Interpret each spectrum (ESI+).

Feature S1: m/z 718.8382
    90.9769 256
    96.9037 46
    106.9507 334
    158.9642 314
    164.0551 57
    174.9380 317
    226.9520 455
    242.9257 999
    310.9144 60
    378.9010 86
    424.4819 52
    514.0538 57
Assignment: Likely salt cluster ion: C10H10O20Na10K+. Estimated probability 0.83. Elutes at 64 s.

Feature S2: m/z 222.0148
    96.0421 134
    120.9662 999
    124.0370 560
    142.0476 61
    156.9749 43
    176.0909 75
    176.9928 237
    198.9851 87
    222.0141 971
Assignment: C4H10NNaO6P+; most likely C4H10NO6P as [M+Na]+. No structure assigned. Elutes at 79 s.

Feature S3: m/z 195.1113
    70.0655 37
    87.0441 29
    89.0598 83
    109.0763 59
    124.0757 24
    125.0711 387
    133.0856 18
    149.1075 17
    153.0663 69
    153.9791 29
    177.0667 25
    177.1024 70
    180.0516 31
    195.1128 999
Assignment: By mass alone: 153.0663 C7H9N2O2+, 125.0711 C6H9N2O+, 124.0757 C7H10NO+, 109.0763 C6H9N2+, 89.0598 C4H9O2+, 87.0441 C4H7O2+, 70.0655 C4H8N+. Elutes at 96 s.

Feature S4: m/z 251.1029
    60.0449 146 C2H6NO+
    87.0553 111 C3H7N2O+
    107.0492 435 C7H7O+
    110.0717 109
    136.0758 810 C8H10NO+
    137.0459 999
    145.0609 268 C5H9N2O3+
    160.0758 76 C10H10NO+ (loss of C2H5NO3)
    163.0391 80 C9H7O3+ (loss of C3H8N2O)
    178.0862 182 C10H12NO2+ (loss of C2H3NO2)
    185.9286 74
    223.1080 455 C11H15N2O3+ (loss of CO)
    227.9384 122
    251.1030 683 C12H15N2O4+ precursor
Assignment: Composition C12H15N2O4+; not identified further. Estimated probability 1.00. Elutes at 113 s.

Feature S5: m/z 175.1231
    60.0561 23
    87.0439 30
    94.0652 53 C6H8N+ (loss of C5H7N)
    118.0655 38 C8H8N+ (loss of C3H7N)
    120.0335 24
    132.9588 25
    133.9586 30
    147.0918 29 C9H11N2+ (loss of C2H4)
    148.1122 278 C10H14N+ (loss of HCN)
    151.9374 24
    156.9767 31
    157.0761 33
    158.0972 105 C11H12N+ (loss of NH3)
    175.1232 999 C11H15N2+ precursor
Assignment: C11H15N2+; most likely C11H14N2 as [M+H]+. No structure assigned. A better scan would help confirm this. Estimated probability 0.82. Elutes at 138 s.

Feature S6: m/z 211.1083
    70.0655 60 C4H8N+
    82.0653 117 C5H8N+
    86.0966 58 C5H12N+
    87.0441 86 C4H7O2+
    133.1013 90
    137.1074 85 C8H13N2+ (loss of C2H2O3)
    150.0916 999 C9H12NO+ (loss of CH3NO2)
    151.1118 62
    168.1021 440 C9H14NO2+ (loss of HNCO)
    175.1236 77
    176.0708 115 C10H10NO2+ (loss of H2O + NH3)
    193.1347 178
    194.0815 51 C10H12NO3+ (loss of NH3)
    211.1094 93 C10H15N2O3+ precursor
Assignment: C10H15N2O3+; most likely C10H14N2O3 as [M+H]+. No structure assigned. Estimated probability 0.83. Elutes at 304 s.

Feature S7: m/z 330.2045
    70.0656 145 C4H8N+
    72.0810 102 C4H10N+
    86.0966 212 C5H12N+
    118.0863 90 C5H12NO2+
    128.1071 999 C7H14NO+
    129.1020 56 C6H13N2O+
    139.1231 146 C8H15N2+
    157.1340 67 C8H17N2O+
    167.1178 106 C9H15N2O+
    171.1127 64 C8H15N2O2+
    185.1286 145 C9H17N2O2+
    195.1129 203 C10H15N2O2+
    213.1237 225 C10H17N2O3+
    217.1183 166 C9H17N2O4+
Assignment: C15H28N3O5+; most likely C15H27N3O5 as [M+H]+. No structure assigned. Class: Carboxylic acids and derivatives. Estimated probability 0.85. Elutes at 314 s.

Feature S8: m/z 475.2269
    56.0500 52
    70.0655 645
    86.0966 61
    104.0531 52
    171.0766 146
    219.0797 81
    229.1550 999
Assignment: Formula candidates: C25H35N2O5S+ 0.55. Under C25H35N2O5S+: fragments: 229.1550 C11H21N2O3+, 171.0766 C7H11N2O3+, 104.0531 C4H10NS+, 86.0966 C5H12N+, 70.0655 C4H8N+, 56.0500 C3H6N+. Elutes at 316 s.

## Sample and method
Source: Bacteroides thetaiotaomicron
Instrument: Q Exactive
Preparation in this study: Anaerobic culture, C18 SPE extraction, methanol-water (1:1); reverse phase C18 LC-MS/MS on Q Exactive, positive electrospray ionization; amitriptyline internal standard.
Medium: PSB
Extract: C18 SPE, methanol-water (1:1)
Strain: VPI-5482
Treatment: Fries extract
Time: 72 h
Method: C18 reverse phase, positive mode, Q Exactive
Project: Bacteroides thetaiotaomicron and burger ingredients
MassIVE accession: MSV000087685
